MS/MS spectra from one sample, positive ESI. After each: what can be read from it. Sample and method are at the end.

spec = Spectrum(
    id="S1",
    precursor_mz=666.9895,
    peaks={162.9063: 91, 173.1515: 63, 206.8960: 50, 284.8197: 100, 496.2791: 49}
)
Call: Reads as inorganic or metal-containing ion. (p = 0.65). Retention time: 10.5 min.

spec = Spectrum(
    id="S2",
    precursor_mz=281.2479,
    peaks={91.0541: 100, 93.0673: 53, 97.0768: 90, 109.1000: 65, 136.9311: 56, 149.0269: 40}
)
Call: Tentatively the lipid FA 18:2 (C18H32O2, [M+H]+). Retention time: 7.2 min.

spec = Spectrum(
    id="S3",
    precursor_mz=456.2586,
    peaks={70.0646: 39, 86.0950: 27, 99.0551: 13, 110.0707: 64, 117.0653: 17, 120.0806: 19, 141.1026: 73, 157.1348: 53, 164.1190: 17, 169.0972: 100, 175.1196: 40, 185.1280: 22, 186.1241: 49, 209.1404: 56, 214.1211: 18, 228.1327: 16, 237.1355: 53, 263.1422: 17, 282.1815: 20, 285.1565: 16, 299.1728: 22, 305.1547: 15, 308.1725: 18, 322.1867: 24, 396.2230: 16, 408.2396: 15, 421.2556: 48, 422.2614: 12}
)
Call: Low-mass fragments fit 169.0972 C8H13N2O2+, 141.1026 C7H13N2O+, 120.0806 C8H10N+, 117.0653 C4H9N2O2+, 110.0707 C5H8N3+, 99.0551 C4H7N2O+, 70.0646 C4H8N+. Possible markers: 120.0806 (phenylalanine immonium), 110.0707 (histidine immonium), 70.0646 (proline immonium). No formula scored well. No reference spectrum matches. Retention time: 4.0 min.

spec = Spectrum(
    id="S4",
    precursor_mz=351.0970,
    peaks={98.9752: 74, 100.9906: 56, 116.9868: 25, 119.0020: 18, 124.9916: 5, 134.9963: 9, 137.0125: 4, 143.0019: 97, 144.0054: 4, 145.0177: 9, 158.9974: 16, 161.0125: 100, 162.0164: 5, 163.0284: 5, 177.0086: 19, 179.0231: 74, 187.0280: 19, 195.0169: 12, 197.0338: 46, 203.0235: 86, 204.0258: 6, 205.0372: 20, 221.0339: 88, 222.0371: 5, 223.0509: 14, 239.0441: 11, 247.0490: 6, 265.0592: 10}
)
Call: Likely calcium adduct ion: CaC12H23O9+. (p = 0.80). Retention time: 0.4 min.

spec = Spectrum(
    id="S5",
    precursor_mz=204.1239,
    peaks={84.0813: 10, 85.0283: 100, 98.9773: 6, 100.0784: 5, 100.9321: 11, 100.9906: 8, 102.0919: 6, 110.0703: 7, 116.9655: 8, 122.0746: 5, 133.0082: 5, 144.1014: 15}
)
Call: Tentative composition C9H18NO4+. The call may need more than this one scan. (p = 0.82). Retention time: 0.3 min.
Annotated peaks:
  84.0813: C5H10N+
  85.0283: C4H5O2+
  102.0919: C5H12NO+
  144.1014: C7H14NO2+ (C2H4O2 lost)

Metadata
Organism or sample type: Homo sapiens
MS platform: maXis
This injection: method: C18 reverse phase, positive ESI, Bruker maXis Impact HD; clinical group: depression; material: blood plasma; extract: ethanol-water (9:1)
Title: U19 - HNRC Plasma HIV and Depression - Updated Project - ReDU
